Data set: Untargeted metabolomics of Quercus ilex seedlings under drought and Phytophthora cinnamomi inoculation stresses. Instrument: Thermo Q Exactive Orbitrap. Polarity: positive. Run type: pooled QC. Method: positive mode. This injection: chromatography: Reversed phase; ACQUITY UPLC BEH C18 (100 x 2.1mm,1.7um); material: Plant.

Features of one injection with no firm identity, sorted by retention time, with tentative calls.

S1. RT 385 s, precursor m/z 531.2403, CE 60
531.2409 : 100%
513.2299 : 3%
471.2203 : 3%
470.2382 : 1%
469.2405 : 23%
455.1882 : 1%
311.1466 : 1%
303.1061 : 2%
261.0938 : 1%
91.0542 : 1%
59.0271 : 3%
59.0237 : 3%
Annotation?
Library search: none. Formula: undetermined. Mass differences fit H2O to 513.2299, C2H4O2 to 471.2203.

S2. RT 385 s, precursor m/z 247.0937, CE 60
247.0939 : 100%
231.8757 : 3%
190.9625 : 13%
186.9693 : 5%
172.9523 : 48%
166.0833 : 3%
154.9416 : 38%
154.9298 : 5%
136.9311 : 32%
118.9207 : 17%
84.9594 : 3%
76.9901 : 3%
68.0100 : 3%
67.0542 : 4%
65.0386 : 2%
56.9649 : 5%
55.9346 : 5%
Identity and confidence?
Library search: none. Formula: undetermined. Low-mass fragments fit 67.0542 C5H7+, 65.0386 C5H5+.

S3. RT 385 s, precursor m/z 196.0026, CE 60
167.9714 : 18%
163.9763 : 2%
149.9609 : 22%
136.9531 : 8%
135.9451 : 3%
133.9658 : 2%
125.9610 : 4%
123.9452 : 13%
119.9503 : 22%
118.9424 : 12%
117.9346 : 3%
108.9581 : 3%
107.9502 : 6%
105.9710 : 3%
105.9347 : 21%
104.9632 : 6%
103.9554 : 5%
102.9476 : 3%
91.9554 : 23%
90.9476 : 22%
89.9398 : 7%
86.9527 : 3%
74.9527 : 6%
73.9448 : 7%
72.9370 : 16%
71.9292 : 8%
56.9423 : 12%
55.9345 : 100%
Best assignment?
Reads as inorganic or metal-containing ion.

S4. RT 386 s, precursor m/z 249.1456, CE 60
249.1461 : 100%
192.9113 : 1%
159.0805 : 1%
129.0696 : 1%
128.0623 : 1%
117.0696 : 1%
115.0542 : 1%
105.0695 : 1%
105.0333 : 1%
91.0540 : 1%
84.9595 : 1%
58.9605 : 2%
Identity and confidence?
Ion C13H22NaO3+, likely [M+Na]+ of C13H22O3; structure open. This ion alone may not settle the call.
Fragment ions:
- 249.1461 = C13H22NaO3+ (precursor)
- 129.0696 = C10H9+
- 117.0696 = C9H9+
- 115.0542 = C9H7+
- 105.0695 = C8H9+
- 105.0333 = C7H5O+
- 91.0540 = C7H7+

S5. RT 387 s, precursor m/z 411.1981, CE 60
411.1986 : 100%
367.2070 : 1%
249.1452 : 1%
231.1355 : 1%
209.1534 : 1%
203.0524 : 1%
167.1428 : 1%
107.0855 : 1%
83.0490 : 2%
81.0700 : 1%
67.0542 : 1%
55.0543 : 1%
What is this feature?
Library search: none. Candidate ion formulas, none certain: C19H32NaO8+ (91% of fragment height). If right, neutral C19H32O8, [M+Na]+. If C19H32NaO8+: assigned ions: 249.1452 C13H22NaO3+, 231.1355 C13H20NaO2+, 209.1534 C13H21O2+, 203.0524 C6H12NaO6+, 167.1428 C11H19O+, 107.0855 C8H11+, 83.0490 C5H7O+, 81.0700 C6H9+, 67.0542 C5H7+, 55.0543 C4H7+. Mass differences fit C6H10O5 to 249.1452, C6H12O6 to 231.1355.

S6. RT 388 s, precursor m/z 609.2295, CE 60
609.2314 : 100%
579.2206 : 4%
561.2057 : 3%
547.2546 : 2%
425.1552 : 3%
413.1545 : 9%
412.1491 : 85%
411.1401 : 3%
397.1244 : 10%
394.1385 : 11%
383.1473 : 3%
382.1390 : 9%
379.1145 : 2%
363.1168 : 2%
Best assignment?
Tentatively COc1cc(C(O)C(CO)Oc2c(OC)cc(C3Oc4c(OC)cc(CCCO)cc4C3CO)cc2OC)ccc1O (C31H38O11, [M+Na]+).
Fragment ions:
- 609.2314 = C31H38NaO11+ (precursor)
- 579.2206 = C30H36NaO10+
- 412.1491 = C21H25NaO7+•
- 397.1244 = C20H22NaO7+
- 394.1385 = C21H23NaO6+•
- 383.1473 = C20H24NaO6+
- 382.1390 = C20H23NaO6+•
Possible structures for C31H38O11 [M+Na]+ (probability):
- COc1cc(C(O)C(CO)Oc2c(OC)cc(C3Oc4c(OC)cc(CCCO)cc4C3CO)cc2OC)ccc1O 0.57
- COc1cc(CC2COC(c3cc(OC)c(OC(CO)C(O)c4ccc(O)c(OC)c4)c(OC)c3)C2CO)ccc1O 0.09
- COc1ccc(C(O)C(CO)Oc2c(OC)cc(C3Oc4c(OC)cc(CCCO)cc4C3CO)cc2OC)cc1O 0.06
- COc1cc(C(O)C(CO)Oc2c(OC)cc(C3OC(CO)c4cc(CCCO)cc(OC)c43)cc2OC)ccc1O 0.05
- none of these 0.23

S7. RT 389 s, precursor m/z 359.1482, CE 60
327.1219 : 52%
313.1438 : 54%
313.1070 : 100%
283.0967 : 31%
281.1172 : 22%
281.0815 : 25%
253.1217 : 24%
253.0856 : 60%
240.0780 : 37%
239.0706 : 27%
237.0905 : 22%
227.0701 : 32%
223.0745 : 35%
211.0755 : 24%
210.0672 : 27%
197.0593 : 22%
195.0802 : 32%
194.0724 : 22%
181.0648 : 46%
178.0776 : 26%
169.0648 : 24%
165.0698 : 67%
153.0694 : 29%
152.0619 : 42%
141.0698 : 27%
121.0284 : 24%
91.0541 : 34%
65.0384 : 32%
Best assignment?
[M+H]+ of C20H22O6; a weak lead is COc1cc(-c2cc3cc(CCCO)cc(OC)c3o2)cc(OC)c1O or something close to it.
Fragment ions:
- 327.1219 = C19H19O5+
- 313.1438 = C19H21O4+
- 313.1070 = C18H17O5+
- 283.0967 = C17H15O4+
- 281.1172 = C18H17O3+
- 281.0815 = C17H13O4+
- 253.1217 = C17H17O2+
- 253.0856 = C16H13O3+
- 240.0780 = C15H12O3+•
- 239.0706 = C15H11O3+
- 237.0905 = C16H13O2+
- 227.0701 = C14H11O3+
- 223.0745 = C15H11O2+
- 211.0755 = C14H11O2+
- 210.0672 = C14H10O2+•
- 197.0593 = C13H9O2+
- 195.0802 = C14H11O+
- 194.0724 = C14H10O+•
- 181.0648 = C13H9O+
- 178.0776 = C14H10+•
- 169.0648 = C12H9O+
- 165.0698 = C13H9+
- 153.0694 = C12H9+
- 152.0619 = C12H8+•
- 141.0698 = C11H9+
- 121.0284 = C7H5O2+
- 91.0541 = C7H7+
- 65.0384 = C5H5+
Possible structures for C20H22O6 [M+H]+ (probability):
- COc1cc(-c2cc3cc(CCCO)cc(OC)c3o2)cc(OC)c1O 0.41
- none of these 0.59

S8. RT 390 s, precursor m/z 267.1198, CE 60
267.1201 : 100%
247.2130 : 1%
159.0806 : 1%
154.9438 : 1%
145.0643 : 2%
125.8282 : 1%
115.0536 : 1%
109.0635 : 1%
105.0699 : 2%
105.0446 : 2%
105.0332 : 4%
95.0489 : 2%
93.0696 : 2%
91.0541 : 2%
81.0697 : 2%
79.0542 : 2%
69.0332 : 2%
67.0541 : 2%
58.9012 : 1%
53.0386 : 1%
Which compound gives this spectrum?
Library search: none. Candidate ion formulas, none certain: C10H15N6O3+ (74% of fragment height); C12H20NaO5+ (68% of fragment height). If right, neutral C10H14N6O3, [M+H]+. If C10H15N6O3+: fragment formulas: 105.0446 C6H5N2+, 95.0489 C6H7O+, 81.0697 C6H9+, 79.0542 C6H7+, 69.0332 C4H5O+, 67.0541 C5H7+, 53.0386 C4H5+.

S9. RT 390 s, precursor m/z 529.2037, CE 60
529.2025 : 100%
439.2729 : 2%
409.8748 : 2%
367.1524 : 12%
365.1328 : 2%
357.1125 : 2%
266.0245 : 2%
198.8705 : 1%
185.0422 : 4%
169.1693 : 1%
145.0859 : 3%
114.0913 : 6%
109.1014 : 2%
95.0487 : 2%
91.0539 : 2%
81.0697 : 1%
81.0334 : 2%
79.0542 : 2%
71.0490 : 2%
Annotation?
Tentative composition C26H34NaO10+.

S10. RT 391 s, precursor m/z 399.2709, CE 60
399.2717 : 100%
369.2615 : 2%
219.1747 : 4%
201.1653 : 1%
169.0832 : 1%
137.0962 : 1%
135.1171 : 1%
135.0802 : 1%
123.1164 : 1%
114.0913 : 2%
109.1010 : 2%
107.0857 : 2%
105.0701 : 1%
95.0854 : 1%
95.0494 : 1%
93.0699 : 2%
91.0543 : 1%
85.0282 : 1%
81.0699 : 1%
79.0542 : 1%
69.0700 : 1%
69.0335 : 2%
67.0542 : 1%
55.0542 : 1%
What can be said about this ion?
Tentative composition C20H40NaO6+. This scan alone may not settle the call.
Fragment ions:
- 399.2717 = C20H40NaO6+ (precursor)
- 369.2615 = C19H38NaO5+
- 219.1747 = C15H23O+
- 169.0832 = C7H14NaO3+
- 137.0962 = C9H13O+
- 135.1171 = C10H15+
- 135.0802 = C9H11O+
- 123.1164 = C9H15+
- 109.1010 = C8H13+
- 107.0857 = C8H11+
- 105.0701 = C8H9+
- 95.0854 = C7H11+
- 95.0494 = C6H7O+
- 93.0699 = C7H9+
- 91.0543 = C7H7+
- 85.0282 = C4H5O2+
- 81.0699 = C6H9+
- 79.0542 = C6H7+
- 69.0700 = C5H9+
- 69.0335 = C4H5O+
- 67.0542 = C5H7+
- 55.0542 = C4H7+

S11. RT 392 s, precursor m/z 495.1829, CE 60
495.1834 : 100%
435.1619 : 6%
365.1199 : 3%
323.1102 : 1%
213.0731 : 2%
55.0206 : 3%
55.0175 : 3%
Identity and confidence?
Ion C22H32NaO11+, likely [M+Na]+ of C22H32O11; structure open.
Fragment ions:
- 495.1834 = C22H32NaO11+ (precursor)
- 435.1619 = C20H28NaO9+
- 365.1199 = C16H22NaO8+
- 323.1102 = C14H20NaO7+
- 213.0731 = C8H14NaO5+
- 55.0175 = C3H3O+

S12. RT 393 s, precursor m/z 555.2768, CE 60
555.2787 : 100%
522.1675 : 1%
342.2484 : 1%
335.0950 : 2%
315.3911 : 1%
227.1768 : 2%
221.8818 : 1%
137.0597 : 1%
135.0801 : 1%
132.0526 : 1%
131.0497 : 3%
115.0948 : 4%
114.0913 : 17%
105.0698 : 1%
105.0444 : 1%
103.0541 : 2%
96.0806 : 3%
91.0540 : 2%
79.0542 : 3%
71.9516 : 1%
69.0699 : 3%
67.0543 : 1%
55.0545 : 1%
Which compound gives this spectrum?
Ion formula C26H44NaO11+; adduct and structure open. This scan alone may not settle the call.

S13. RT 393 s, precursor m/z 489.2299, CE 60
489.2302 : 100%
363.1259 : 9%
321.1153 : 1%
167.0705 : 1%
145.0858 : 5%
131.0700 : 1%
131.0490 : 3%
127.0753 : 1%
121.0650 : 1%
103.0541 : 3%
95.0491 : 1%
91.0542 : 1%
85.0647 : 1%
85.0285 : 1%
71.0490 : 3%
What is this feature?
Tentative composition C21H38NaO11+. This ion alone may not settle the call.
Fragment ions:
- 489.2302 = C21H38NaO11+ (precursor)
- 363.1259 = C13H24NaO10+
- 321.1153 = C11H22NaO9+
- 167.0705 = C9H11O3+
- 145.0858 = C7H13O3+
- 131.0700 = C6H11O3+
- 131.0490 = C9H7O+
- 127.0753 = C7H11O2+
- 121.0650 = C8H9O+
- 103.0541 = C8H7+
- 95.0491 = C6H7O+
- 91.0542 = C7H7+
- 85.0647 = C5H9O+
- 85.0285 = C4H5O2+
- 71.0490 = C4H7O+

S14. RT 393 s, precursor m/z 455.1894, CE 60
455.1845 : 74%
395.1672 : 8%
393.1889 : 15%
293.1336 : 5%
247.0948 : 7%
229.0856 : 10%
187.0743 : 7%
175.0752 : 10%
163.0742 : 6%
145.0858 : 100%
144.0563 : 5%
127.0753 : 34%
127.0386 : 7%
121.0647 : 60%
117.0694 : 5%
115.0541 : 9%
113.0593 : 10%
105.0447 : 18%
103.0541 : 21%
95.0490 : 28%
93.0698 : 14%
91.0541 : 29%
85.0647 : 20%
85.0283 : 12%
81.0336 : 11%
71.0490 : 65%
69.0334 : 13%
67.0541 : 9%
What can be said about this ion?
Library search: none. Candidate ion formulas, none certain: C21H28N4NaO6+ (97% of fragment height). Low-mass fragments fit 145.0858 C7H13O3+, 127.0753 C7H11O2+, 127.0386 C6H7O3+, 121.0647 C8H9O+, 117.0694 C9H9+, 115.0541 C9H7+, 113.0593 C6H9O2+, 105.0447 C6H5N2+, 103.0541 C8H7+, 95.0490 C6H7O+, 93.0698 C7H9+, 91.0541 C7H7+, 85.0647 C5H9O+, 85.0283 C4H5O2+, 81.0336 C5H5O+, 71.0490 C4H7O+, 69.0334 C4H5O+, 67.0541 C5H7+. Possible markers: 91.0541 (benzyl or tropylium).

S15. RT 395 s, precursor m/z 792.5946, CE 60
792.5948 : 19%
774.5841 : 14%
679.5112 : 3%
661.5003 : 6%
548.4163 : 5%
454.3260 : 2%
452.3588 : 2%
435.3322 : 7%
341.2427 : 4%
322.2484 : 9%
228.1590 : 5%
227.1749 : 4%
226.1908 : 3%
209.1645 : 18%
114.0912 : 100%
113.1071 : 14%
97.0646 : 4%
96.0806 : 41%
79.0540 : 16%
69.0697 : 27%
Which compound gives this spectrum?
Tentative composition C42H78N7O7+.
Fragment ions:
- 792.5948 = C42H78N7O7+ (precursor)
- 774.5841 = C42H76N7O6+
- 661.5003 = C36H65N6O5+
- 548.4163 = C30H54N5O4+
- 322.2484 = C18H32N3O2+
- 228.1590 = C12H22NO3+
- 209.1645 = C12H21N2O+
- 114.0912 = C6H12NO+
- 113.1071 = C6H13N2+
- 96.0806 = C6H10N+
- 79.0540 = C6H7+
- 69.0697 = C5H9+
Possible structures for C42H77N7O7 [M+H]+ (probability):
- O=C1CCCCCNC(=O)CCCCCNC(=O)CCCCCNC(=O)CCCCCNC(=O)CCCCCNC(=O)CCCCCNC(=O)CCCCCN1 0.38
- none of these 0.62

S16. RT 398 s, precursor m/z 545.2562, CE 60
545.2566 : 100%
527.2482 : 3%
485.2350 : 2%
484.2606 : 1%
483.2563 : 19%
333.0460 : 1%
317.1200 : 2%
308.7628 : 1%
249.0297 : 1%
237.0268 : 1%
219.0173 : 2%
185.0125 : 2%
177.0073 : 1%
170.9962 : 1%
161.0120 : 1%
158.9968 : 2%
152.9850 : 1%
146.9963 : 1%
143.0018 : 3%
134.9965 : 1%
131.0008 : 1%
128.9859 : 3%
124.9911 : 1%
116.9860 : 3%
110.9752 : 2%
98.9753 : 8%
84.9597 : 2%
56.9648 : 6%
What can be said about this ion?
Tentative composition C24H42NaO12+. This scan alone may not settle the call.

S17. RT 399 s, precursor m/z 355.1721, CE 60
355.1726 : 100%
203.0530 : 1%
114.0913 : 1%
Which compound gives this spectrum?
Tentative composition C16H28NaO7+. This scan alone may not settle the call.

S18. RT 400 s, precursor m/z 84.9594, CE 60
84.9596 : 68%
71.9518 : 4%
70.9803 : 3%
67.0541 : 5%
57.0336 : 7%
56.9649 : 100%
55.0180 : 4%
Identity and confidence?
Reads as inorganic or metal-containing ion.

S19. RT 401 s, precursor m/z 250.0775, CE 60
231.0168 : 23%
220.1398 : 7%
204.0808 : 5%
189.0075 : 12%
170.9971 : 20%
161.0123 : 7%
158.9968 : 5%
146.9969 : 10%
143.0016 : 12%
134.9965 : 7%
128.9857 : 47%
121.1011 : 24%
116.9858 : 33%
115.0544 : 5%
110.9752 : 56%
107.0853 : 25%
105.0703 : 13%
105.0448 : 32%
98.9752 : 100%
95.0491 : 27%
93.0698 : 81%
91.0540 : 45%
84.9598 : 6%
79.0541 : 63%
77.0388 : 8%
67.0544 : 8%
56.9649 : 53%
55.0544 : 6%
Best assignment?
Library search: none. Formula: undetermined. Low-mass fragments fit 105.0448 C6H5N2+.
